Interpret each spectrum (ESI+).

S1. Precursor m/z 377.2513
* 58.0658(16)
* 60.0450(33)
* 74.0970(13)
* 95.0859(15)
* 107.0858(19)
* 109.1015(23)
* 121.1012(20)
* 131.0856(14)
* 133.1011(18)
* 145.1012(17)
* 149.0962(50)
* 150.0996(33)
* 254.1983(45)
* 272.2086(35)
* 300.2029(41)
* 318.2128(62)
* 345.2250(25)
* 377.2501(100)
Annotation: The ion is C22H34NO4+. The selected precursor is its M+1 isotope peak. RT = 3.7 min

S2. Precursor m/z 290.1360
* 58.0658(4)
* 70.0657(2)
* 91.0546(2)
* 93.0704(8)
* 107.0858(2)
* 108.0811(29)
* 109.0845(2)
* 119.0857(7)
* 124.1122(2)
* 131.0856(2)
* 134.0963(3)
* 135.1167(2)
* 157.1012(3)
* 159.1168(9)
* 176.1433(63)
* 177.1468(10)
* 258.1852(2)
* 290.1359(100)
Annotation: Low-mass fragments fit 134.0963 C9H12N+, 119.0857 C9H11+, 108.0811 C7H10N+, 93.0704 C7H9+. No confident formula. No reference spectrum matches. RT = 3.7 min

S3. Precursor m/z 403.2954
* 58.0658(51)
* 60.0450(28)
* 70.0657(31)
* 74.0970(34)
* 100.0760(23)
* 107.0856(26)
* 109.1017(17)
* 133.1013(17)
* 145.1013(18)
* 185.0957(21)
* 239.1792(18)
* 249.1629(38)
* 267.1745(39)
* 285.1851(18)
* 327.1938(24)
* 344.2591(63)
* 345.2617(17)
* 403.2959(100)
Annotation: Low-mass fragments fit 109.1017 C8H13+, 107.0856 C8H11+, 100.0760 C5H10NO+, 74.0970 C4H12N+, 70.0657 C4H8N+. Possible markers: 70.0657 (proline immonium). No confident formula. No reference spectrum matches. RT = 3.7 min

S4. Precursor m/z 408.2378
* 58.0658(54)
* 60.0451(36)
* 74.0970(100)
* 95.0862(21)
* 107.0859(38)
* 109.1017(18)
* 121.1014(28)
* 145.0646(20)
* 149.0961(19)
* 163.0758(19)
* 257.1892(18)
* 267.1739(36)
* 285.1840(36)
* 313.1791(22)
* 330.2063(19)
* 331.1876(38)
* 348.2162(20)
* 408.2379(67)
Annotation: Tentative composition C22H34NO6+. RT = 3.8 min.
Peaks: m/z 408.2379 C22H34NO6+ (precursor); m/z 330.2063 C20H28NO3+; m/z 267.1739 C19H23O+; m/z 163.0758 C10H11O2+; m/z 149.0961 C10H13O+; m/z 145.0646 C10H9O+; m/z 109.1017 C8H13+; m/z 107.0859 C8H11+; m/z 95.0862 C7H11+; m/z 74.0970 C4H12N+; m/z 60.0451 C2H6NO+; m/z 58.0658 C3H8N+

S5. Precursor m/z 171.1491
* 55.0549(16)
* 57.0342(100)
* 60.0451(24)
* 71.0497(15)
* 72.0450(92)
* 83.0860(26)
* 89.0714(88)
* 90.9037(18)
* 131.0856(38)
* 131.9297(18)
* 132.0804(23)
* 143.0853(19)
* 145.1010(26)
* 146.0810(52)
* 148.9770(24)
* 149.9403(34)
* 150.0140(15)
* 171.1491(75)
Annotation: C9H19N2O+; most likely C9H18N2O as [M+H]+. No structure assigned. RT = 3.8 min.
Peaks: m/z 171.1491 C9H19N2O+ (precursor); m/z 89.0714 C3H9N2O+; m/z 83.0860 C6H11+; m/z 72.0450 C3H6NO+; m/z 71.0497 C4H7O+; m/z 60.0451 C2H6NO+; m/z 57.0342 C3H5O+; m/z 55.0549 C4H7+

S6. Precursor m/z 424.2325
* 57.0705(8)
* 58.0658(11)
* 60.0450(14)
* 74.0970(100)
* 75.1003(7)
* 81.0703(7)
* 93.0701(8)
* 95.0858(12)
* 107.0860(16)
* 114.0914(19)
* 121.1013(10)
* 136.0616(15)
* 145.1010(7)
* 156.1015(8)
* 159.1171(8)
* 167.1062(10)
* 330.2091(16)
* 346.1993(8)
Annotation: Tentative composition C22H34NO7+. RT = 3.8 min.
Peaks: m/z 167.1062 C10H15O2+; m/z 156.1015 C8H14NO2+; m/z 107.0860 C8H11+; m/z 95.0858 C7H11+; m/z 93.0701 C7H9+; m/z 81.0703 C6H9+; m/z 57.0705 C4H9+

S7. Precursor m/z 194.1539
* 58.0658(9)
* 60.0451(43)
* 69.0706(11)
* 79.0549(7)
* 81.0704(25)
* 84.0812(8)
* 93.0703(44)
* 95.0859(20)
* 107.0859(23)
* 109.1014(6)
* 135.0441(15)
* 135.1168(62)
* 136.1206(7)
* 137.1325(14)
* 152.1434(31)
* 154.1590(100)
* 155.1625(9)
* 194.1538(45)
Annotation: C12H20NO+; most likely C12H19NO as [M+H]+. No structure assigned. RT = 3.8 min.
Candidates for C12H19NO [M+H]+, with the chance of each: N-(4,7,7-trimethyl-3-bicyclo[4.1.0]hept-4-enyl)acetamide, CC(=O)NC1CC2C(C=C1C)C2(C)C (0.10); N-(4,6,6-trimethyl-2-bicyclo[3.1.1]hept-3-enyl)acetamide, CC(=O)NC1C=C(C)C2CC1C2(C)C (0.05); 2-carene-8-acetamide, CC(=O)NCC1(C)C2C=C(C)CCC21 (0.04); C=C(C)C1CCC(C)=C(NC(C)=O)C1 (in silico) (0.03); other (0.78)
Peaks: m/z 194.1538 C12H20NO+ (precursor); m/z 152.1434 C10H18N+; m/z 137.1325 C10H17+; m/z 109.1014 C8H13+; m/z 107.0859 C8H11+; m/z 95.0859 C7H11+; m/z 93.0703 C7H9+; m/z 84.0812 C5H10N+; m/z 81.0704 C6H9+; m/z 79.0549 C6H7+; m/z 69.0706 C5H9+; m/z 60.0451 C2H6NO+; m/z 58.0658 C3H8N+

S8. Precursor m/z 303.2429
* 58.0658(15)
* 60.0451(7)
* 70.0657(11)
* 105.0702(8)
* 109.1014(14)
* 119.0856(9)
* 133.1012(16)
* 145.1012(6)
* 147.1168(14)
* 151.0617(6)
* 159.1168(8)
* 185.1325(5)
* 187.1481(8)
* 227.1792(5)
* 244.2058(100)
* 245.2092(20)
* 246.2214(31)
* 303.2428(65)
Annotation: Low-mass fragments fit 119.0856 C9H11+, 109.1014 C8H13+, 105.0702 C8H9+. Candidate ion formulas, none certain: C19H31N2O+ (73% of fragment height). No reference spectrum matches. RT = 3.8 min

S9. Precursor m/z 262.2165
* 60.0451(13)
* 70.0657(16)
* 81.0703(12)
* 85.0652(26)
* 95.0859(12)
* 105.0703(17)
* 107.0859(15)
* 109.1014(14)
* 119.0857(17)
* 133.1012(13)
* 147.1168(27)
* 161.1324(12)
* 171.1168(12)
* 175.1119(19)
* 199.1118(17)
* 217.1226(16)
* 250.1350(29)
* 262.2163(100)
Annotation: Tentative composition C17H28NO+. RT = 3.8 min.
Candidates for C17H27NO [M+H]+, with the chance of each: CC(C=CC1=C(C)C(O)CCC1(C)C)=CC=CCN (0.29); CC(C=CC1=C(C)CC(O)CC1(C)C)=CC=CCN (0.10); Cryptophorine, CCC=CC=CC=CC=CC1CCC(O)C(C)N1C (0.04); other (0.57)
Peaks: m/z 262.2163 C17H28NO+ (precursor); m/z 175.1119 C12H15O+; m/z 119.0857 C9H11+; m/z 109.1014 C8H13+; m/z 107.0859 C8H11+; m/z 105.0703 C8H9+; m/z 95.0859 C7H11+; m/z 85.0652 C5H9O+; m/z 81.0703 C6H9+; m/z 70.0657 C4H8N+; m/z 60.0451 C2H6NO+

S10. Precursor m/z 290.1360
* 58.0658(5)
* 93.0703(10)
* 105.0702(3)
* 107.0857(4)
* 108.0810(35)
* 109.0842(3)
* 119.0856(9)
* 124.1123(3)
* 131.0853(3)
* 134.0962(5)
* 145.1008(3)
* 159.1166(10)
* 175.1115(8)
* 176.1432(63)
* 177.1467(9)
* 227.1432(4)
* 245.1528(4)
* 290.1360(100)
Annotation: Low-mass fragments fit 134.0962 C9H12N+, 119.0856 C9H11+, 108.0810 C7H10N+, 107.0857 C8H11+, 93.0703 C7H9+. No confident formula. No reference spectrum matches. RT = 3.8 min

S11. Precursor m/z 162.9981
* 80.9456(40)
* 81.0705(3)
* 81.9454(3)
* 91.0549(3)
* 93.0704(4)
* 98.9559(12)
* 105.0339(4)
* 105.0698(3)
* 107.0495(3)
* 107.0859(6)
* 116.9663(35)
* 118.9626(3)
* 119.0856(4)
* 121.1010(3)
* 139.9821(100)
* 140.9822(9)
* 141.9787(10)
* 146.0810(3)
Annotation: Reads as inorganic or metal-containing ion. RT = 3.8 min

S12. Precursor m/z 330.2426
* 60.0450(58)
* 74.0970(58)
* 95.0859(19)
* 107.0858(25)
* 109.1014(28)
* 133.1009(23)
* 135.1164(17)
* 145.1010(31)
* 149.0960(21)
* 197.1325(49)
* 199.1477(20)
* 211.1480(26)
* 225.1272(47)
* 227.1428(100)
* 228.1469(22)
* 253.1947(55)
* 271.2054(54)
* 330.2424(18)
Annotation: Tentative composition C21H32NO2+. RT = 3.9 min.
Peaks: m/z 330.2424 C21H32NO2+ (precursor); m/z 271.2054 C19H27O+; m/z 253.1947 C19H25+; m/z 227.1428 C16H19O+; m/z 211.1480 C16H19+; m/z 199.1477 C15H19+; m/z 197.1325 C15H17+; m/z 149.0960 C10H13O+; m/z 109.1014 C8H13+; m/z 107.0858 C8H11+; m/z 95.0859 C7H11+; m/z 74.0970 C4H12N+; m/z 60.0450 C2H6NO+

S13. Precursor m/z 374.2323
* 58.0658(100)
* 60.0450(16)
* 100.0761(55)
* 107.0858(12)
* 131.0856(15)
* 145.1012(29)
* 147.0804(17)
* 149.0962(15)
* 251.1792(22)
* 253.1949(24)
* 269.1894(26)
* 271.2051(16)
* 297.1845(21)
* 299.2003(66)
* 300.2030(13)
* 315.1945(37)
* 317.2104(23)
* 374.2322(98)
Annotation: Tentative composition C22H32NO4+. RT = 3.9 min.
Peaks: m/z 374.2322 C22H32NO4+ (precursor); m/z 299.2003 C20H27O2+; m/z 297.1845 C20H25O2+; m/z 271.2051 C19H27O+; m/z 269.1894 C19H25O+; m/z 253.1949 C19H25+; m/z 251.1792 C19H23+; m/z 149.0962 C10H13O+; m/z 147.0804 C10H11O+; m/z 107.0858 C8H11+; m/z 100.0761 C5H10NO+; m/z 60.0450 C2H6NO+; m/z 58.0658 C3H8N+

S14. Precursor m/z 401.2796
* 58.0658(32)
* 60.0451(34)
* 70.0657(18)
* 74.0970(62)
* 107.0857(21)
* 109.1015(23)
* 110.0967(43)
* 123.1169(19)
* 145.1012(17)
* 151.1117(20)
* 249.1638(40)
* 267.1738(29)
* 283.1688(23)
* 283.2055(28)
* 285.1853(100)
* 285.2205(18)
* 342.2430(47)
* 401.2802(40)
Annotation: Tentative composition C24H37N2O3+. This ion alone may not settle the call. RT = 3.9 min.
Peaks: m/z 401.2802 C24H37N2O3+ (precursor); m/z 342.2430 C22H32NO2+; m/z 285.1853 C19H25O2+; m/z 283.2055 C20H27O+; m/z 283.1688 C19H23O2+; m/z 267.1738 C19H23O+; m/z 151.1117 C10H15O+; m/z 110.0967 C7H12N+; m/z 109.1015 C8H13+; m/z 107.0857 C8H11+; m/z 74.0970 C4H12N+; m/z 70.0657 C4H8N+; m/z 60.0451 C2H6NO+; m/z 58.0658 C3H8N+

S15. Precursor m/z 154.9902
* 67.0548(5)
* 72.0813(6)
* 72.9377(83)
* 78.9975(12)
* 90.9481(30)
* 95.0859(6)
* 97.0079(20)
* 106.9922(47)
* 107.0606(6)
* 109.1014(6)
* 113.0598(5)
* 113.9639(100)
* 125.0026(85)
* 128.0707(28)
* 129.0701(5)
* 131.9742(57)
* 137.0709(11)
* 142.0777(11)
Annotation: Reads as iron adduct ion (FeC4H7N2O+). RT = 3.9 min

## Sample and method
Source given for the study: environmental samples
Instrument: Q Exactive HF
Preparation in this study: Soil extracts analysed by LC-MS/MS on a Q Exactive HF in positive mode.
Material: forest soil
Setting: forest
Method: positive mode LC-MS/MS, Q Exactive HF
Data set: Tuebingen Forest Soil Meta-Metabolome
